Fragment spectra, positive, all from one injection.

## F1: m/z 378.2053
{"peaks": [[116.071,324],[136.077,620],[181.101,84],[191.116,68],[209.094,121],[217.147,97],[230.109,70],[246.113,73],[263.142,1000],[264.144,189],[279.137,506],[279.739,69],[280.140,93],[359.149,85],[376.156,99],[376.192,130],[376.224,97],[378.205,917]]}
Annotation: C19H28N3O5+; most likely C19H27N3O5 as [M+H]+. No structure assigned. Class: Carboxylic acids and derivatives. This scan alone may not settle the call. (p = 0.92). RT 2.1 min.
Structure candidates for C19H27N3O5 [M+H]+, most likely first: Val-Tyr-Pro, CC(C)C(N)C(=O)NC(Cc1ccc(O)cc1)C(=O)N1CCCC1C(=O)O (0.12); Tyr-Val-Pro, CC(C)C(NC(=O)C(N)Cc1ccc(O)cc1)C(=O)N1CCCC1C(=O)O (0.04); something else (0.84)
Assigned peaks: 378.205: precursor; 246.113: C14H16NO3+; 209.094: C10H13N2O3+; 191.116: C11H15N2O+; 181.101: C14H13+; 136.077: C8H10NO+; 116.071: C5H10NO2+

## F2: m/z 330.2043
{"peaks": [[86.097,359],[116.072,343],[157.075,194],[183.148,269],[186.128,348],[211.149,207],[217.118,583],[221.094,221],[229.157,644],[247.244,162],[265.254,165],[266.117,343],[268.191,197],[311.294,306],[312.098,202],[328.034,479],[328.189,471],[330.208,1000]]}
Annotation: Small ions: 86.097 C5H12N+. Often a marker: 86.097 (leucine or isoleucine immonium); isomers are possible. RT 2.1 min.

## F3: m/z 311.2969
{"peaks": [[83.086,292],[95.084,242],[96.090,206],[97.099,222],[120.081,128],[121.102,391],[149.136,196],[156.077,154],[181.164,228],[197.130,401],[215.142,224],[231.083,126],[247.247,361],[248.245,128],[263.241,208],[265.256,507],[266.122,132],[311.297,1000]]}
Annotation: Precursor loses C2H6O to 265.256. Small ions: 97.099 C7H13+, 83.086 C6H11+. RT 2.0 min.

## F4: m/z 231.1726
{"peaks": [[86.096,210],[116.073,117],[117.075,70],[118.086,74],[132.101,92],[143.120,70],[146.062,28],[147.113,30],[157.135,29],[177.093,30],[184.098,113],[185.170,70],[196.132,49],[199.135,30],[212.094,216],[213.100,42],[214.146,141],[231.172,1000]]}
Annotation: Ion formula C11H23N2O3+; adduct and structure open. This scan alone may not settle the call. RT 2.1 min.

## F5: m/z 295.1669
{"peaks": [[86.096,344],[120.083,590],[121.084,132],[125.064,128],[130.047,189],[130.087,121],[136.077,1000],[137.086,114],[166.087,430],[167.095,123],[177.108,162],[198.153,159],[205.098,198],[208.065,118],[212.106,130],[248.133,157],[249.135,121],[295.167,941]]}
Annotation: [M+H]+ of C15H22N2O4; a weak lead is H-Tyr-Leu-OH, CC(C)CC(NC(=O)C(N)Cc1ccc(O)cc1)C(=O)O or something close to it. (p = 0.58). RT 2.1 min.
Assigned peaks: 295.167: precursor; 212.106: C14H14NO+ loss of CH9NO3; 205.098: C11H13N2O2+ loss of C4H10O2; 166.087: C9H12NO2+; 136.077: C8H10NO+; 130.087: C6H12NO2+; 86.096: C5H12N+

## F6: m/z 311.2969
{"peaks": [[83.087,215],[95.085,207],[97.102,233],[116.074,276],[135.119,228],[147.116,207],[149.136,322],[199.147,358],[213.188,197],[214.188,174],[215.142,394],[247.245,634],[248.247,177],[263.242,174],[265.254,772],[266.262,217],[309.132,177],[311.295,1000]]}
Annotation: Precursor loses C2H6O to 265.254. Small ions: 97.102 C7H13+, 83.087 C6H11+. RT 2.1 min.

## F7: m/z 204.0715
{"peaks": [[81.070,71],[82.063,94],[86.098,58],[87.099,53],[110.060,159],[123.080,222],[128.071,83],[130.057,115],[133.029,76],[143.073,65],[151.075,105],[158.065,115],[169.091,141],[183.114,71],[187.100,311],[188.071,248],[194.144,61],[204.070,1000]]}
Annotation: Precursor loses CH2O2 to 158.065. Small ions: 86.098 C5H12N+, 81.070 C6H9+. Often a marker: 86.098 (leucine or isoleucine immonium); isomers are possible. RT 2.1 min.

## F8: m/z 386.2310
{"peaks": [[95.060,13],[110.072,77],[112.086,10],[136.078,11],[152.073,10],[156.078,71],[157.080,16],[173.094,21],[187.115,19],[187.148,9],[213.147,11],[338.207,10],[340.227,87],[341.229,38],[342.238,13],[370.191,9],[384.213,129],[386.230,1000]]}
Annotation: Ion formula probably C18H32N3O6+. This scan alone may not settle the call. RT 2.1 min.

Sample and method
Sample origin: Mus musculus
Mass spectrometer: maXis
Preparation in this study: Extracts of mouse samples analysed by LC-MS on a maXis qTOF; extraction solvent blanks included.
Model: MUP-uPA
Genotype: Cd8a knockout
Title: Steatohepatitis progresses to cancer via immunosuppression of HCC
